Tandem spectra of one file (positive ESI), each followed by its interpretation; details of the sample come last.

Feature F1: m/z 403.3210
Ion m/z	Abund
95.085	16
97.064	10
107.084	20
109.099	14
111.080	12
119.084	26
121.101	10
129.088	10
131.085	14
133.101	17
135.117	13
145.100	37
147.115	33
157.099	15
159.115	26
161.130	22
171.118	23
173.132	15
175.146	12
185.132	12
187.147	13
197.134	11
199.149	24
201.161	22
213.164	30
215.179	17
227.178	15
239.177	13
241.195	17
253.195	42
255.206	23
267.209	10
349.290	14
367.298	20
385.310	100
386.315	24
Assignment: Likely formula C26H42O3 ([M+H]+, ion C26H43O3+). Retention time: 5.6 min.

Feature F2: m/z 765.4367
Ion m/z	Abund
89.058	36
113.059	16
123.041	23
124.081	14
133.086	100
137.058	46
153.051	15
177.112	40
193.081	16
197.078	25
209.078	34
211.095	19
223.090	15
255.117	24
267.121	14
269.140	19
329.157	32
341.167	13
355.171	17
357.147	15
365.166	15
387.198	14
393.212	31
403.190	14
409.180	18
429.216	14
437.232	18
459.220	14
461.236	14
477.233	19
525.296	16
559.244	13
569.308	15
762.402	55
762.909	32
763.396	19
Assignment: Low-mass fragments fit 133.086 C6H13O3+, 113.059 C6H9O2+. Possible markers: 133.086 (polyethylene glycol unit). Retention time: 4.6 min.

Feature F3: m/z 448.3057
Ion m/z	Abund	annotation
107.085	11	C8H11+
109.099	11
119.084	9	C9H11+
121.100	14
133.100	15	C10H13+
145.101	17	C11H13+
147.115	12	C11H15+
157.102	16
158.080	20	C7H12NO3+
159.116	25	C12H15+
161.132	10	C12H17+
171.116	10	C13H15+
175.112	11
183.116	12	C14H15+
185.133	14
197.132	9	C15H17+
199.149	25
201.163	11	C15H21+
209.132	44	C16H17+
213.163	33	C16H21+
225.164	16
227.142	44	C16H19O+
227.180	16
231.172	10
239.179	9	C18H23+
241.158	12	C17H21O+
241.194	13	C18H25+
255.173	12	C18H23O+ (loss of C8H19NO4)
277.194	9
295.242	12
319.242	55
320.243	12
337.251	96	C24H33O+ (loss of C2H9NO4)
338.255	20
412.284	100
413.291	26
Assignment: Composition C26H42NO5+; not identified further. Class: Steroids and steroid derivatives. Estimated probability 1.00. Retention time: 5.3 min.

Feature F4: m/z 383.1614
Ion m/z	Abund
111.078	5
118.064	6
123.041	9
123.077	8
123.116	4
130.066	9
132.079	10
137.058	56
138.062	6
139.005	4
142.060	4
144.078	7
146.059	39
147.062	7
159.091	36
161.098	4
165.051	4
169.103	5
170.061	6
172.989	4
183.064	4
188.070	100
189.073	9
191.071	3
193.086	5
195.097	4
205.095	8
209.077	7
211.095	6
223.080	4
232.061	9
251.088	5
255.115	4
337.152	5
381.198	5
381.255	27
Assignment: Low-mass fragments fit 159.091 C10H11N2+, 118.064 C8H8N+. Possible markers: 159.091 (tryptophan immonium). Retention time: 4.6 min.

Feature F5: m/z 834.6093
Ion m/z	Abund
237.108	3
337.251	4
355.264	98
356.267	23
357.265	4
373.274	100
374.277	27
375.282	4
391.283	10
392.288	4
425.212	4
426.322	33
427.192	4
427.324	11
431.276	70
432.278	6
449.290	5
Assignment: Composition C48H84NO10+; not identified further. Retention time: 5.8 min.

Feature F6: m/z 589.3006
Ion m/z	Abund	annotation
299.139	9
301.158	3
333.183	6	C23H25O2+
343.163	4	C19H23N2O4+
346.192	11	C24H26O2+•
348.207	21	C24H28O2+•
349.210	4
392.196	13	C23H26N3O3+ (loss of C10H15NO3)
393.200	4
405.204	7	C26H29O4+ (loss of C7H12N4O2)
406.213	17
407.217	6
421.236	19
422.240	5
447.216	9	C28H31O5+ (loss of C5H10N4O)
462.203	5	C31H28NO3+ (loss of C2H13N3O3)
463.209	4
464.218	100	C28H32O6+•
465.224	90	C28H33O6+ (loss of C5H8N4)
466.231	45	C26H32N3O5+ (loss of C7H9NO)
467.237	13
589.301	33	precursor
Assignment: Likely formula C33H40N4O6 ([M+H]+, ion C33H41N4O6+). Class: Tetrapyrroles and derivatives. Estimated probability 0.87. Retention time: 5.1 min.
Structure candidates for C33H40N4O6 [M+H]+, most likely first: CC=C1C(=CC2=NC(=Cc3[nH]c(CC4NC(=O)C(CC)=C4C)c(C)c3CCC(=O)O)C(CCC(=O)O)=C2C)NC(=O)C1C (in silico), p=13%; something else, p=87%

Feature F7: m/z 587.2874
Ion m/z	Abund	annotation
123.040	27
123.077	15
181.082	14
183.061	11
193.087	10
195.097	17
197.077	35
209.084	9
253.140	11	C12H19N3O3+•
255.119	35
267.122	19
283.117	12
297.123	13	C17H17N2O3+
299.139	14
311.146	12	C14H21N3O5+•
329.156	25	C14H23N3O6+•
339.139	10
341.160	17	C18H21N4O3+
343.171	22
344.176	18	C24H24O2+•
346.191	23	C24H26O2+•
348.208	15
360.206	25	C23H26N3O+
369.191	9	C20H25N4O3+
391.179	9	C27H23N2O+ (loss of C6H16N2O5)
403.187	15
404.199	35	C29H26NO+ (loss of C4H13N3O5)
419.220	22
450.197	11
462.203	73	C28H30O6+•
463.208	79	C26H29N3O5+•
464.216	100	C26H30N3O5+ (loss of C7H9NO)
465.225	68	C28H33O6+ (loss of C5H6N4)
466.237	25	C31H32NO3+ (loss of C2H7N3O3)
558.014	43
587.289	24	precursor
Assignment: Likely formula C33H38N4O6 ([M+H]+, ion C33H39N4O6+). Class: Tetrapyrroles and derivatives. This scan alone may not settle the call. Estimated probability 0.85. Retention time: 5.3 min.
Structure candidates for C33H38N4O6 [M+H]+, most likely first: C=CC1=C(C)C(Cc2[nH]c(C=c3[nH]c(=CC4=NC(=O)C(C)C4=CC)c(C)c3CCC(=O)O)c(CCC(=O)O)c2C)NC1=O, p=18%; something else, p=82%

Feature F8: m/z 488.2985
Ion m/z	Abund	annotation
97.062	12	C4H10NaO+
99.042	4	C3H8NaO2+
111.045	4
111.078	4	C5H12NaO+
115.073	6
116.070	4	C5H10NO2+
121.063	7	C8H9O+
121.101	5
123.042	11
123.078	6
133.100	6	C10H13+
135.079	4	C9H11O+
137.058	10
139.078	6
151.076	6
159.116	4	C12H15+
165.051	4	C7H10NaO3+
169.086	4	C9H13O3+
189.163	5	C14H21+
191.070	4	C11H11O3+
193.083	4	C9H14NaO3+
195.101	7
197.078	8
209.078	9
211.094	7
237.147	4	C14H21O3+
255.120	4
267.116	6
299.143	4
302.143	4
337.248	4	C22H34NaO+ (loss of C4H9NO5)
355.262	8	C24H35O2+ (loss of C2H8NNaO4)
413.267	12	C26H37O4+ (loss of H6NNaO2)
470.280	8
471.288	6
488.299	100	precursor
Assignment: Tentative composition C26H43NNaO6+. Class: Steroids and steroid derivatives. Estimated probability 0.72. Retention time: 5.3 min.

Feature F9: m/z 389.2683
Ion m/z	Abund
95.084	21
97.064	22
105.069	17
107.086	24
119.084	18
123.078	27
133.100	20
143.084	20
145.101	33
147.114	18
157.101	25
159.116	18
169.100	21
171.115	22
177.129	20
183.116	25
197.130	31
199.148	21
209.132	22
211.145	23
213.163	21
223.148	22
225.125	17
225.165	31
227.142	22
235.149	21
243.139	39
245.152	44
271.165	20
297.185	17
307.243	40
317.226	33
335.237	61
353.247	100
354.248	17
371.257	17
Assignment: [M+H-H2O]+ of C24H38O5; best candidate, uncertain: 3-alpha-7-beta-12-keto, CC(CCC(=O)O)C1CCC2C3C(O)CC4CC(O)CCC4(C)C3CC(=O)C12C. Retention time: 5.4 min.

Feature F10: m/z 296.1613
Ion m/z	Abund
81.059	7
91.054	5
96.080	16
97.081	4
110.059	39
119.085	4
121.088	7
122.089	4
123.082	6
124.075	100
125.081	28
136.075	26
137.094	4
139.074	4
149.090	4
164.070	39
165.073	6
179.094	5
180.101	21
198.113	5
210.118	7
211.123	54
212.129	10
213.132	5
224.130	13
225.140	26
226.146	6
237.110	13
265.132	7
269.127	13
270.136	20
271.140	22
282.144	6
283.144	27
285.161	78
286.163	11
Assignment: Low-mass fragments fit 136.075 C8H10NO+, 124.075 C7H10NO+, 110.059 C6H8NO+, 96.080 C6H10N+. Possible markers: 136.075 (tyrosine immonium). Retention time: 4.7 min.

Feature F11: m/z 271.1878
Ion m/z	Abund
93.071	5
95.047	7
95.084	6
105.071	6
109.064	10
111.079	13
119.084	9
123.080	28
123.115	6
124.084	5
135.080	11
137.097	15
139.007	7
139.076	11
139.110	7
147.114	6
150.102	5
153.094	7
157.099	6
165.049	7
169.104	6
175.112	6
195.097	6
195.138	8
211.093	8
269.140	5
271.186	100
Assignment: Low-mass fragments fit 150.102 C8H12N3+, 109.064 C7H9O+. Retention time: 5.5 min.

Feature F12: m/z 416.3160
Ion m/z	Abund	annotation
76.039	18	C2H6NO2+
95.085	23	C7H11+
105.069	14	C8H9+
107.084	32
109.100	41	C8H13+
118.085	15	C5H12NO2+
119.085	28	C9H11+
121.101	17
131.086	14
133.102	31
135.115	34	C10H15+
145.100	31	C11H13+
147.115	48
149.132	23	C11H17+
159.115	42	C12H15+
161.132	42	C12H17+
173.131	21	C13H17+
175.148	15	C13H19+
177.126	15	C12H17O+
185.134	14
187.147	35	C14H19+
189.165	16
199.145	19
201.163	35	C15H21+
203.180	20
213.163	57	C16H21+
215.178	47	C16H23+
227.179	26	C17H23+ (loss of C9H19NO3)
229.195	28	C17H25+ (loss of C9H17NO3)
241.196	15
247.205	14	C17H27O+ (loss of C9H15NO2)
255.209	14	C19H27+ (loss of C7H15NO3)
323.272	100	C24H35+ (loss of C2H7NO3)
324.274	27
341.284	65
416.316	17	precursor
Assignment: Likely Glycolithocholic acid, CC(CCC(=O)NCC(=O)O)C1CCC2C3CCC4CC(O)CCC4(C)C3CCC12C or a close isomer (C26H43NO4, [M+H-H2O]+). Class: Steroids and steroid derivatives. Estimated probability 0.88. Retention time: 5.6 min.
Structure candidates, most likely first: Glycolithocholic acid, CC(CCC(=O)NCC(=O)O)C1CCC2C3CCC4CC(O)CCC4(C)C3CCC12C as [M+H-H2O]+, p=31%; CC(CCC(=O)NCC(=O)O)C1CCC2C3CCC4CC=CCC4(C)C3CCC12C as [M+H]+ (in silico), p=3%; something else, p=66%

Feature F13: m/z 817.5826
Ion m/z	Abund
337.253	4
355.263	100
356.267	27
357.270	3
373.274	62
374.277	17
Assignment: Tentative composition C48H81O10+. This scan alone may not settle the call. Retention time: 5.7 min.

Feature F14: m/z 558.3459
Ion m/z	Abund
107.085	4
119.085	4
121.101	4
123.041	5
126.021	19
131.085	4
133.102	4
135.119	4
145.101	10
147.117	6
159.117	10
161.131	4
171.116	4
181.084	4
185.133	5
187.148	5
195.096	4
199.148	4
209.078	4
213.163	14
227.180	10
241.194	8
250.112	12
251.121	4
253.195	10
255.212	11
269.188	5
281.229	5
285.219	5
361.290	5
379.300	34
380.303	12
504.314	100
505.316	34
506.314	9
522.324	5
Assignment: Likely formula C29H51NO7S ([M+H]+, ion C29H52NO7S+). Retention time: 5.5 min.

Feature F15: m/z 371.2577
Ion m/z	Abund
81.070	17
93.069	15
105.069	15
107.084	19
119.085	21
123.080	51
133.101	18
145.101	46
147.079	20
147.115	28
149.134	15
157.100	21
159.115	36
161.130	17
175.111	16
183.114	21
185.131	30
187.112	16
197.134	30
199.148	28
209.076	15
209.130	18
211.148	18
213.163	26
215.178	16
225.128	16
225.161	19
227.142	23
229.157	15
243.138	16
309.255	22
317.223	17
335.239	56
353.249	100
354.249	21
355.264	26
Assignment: Composition C24H35O3+; not identified further. This scan alone may not settle the call. Retention time: 5.4 min.

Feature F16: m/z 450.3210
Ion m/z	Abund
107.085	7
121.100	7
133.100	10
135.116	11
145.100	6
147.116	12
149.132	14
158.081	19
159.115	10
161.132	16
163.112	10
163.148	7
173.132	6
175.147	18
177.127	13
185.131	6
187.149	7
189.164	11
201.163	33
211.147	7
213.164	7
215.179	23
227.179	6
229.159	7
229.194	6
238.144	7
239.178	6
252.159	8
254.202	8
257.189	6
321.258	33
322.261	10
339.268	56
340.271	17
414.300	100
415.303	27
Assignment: Composition C26H44NO5+; not identified further. May be an in-source fragment. Retention time: 5.8 min.

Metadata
Source given for the study: Homo sapiens
Acquired on: maXis
Method: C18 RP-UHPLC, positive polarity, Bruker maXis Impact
Extract: ethanol
Project: CIAO C18-LC-MS/MS Positive Polarity
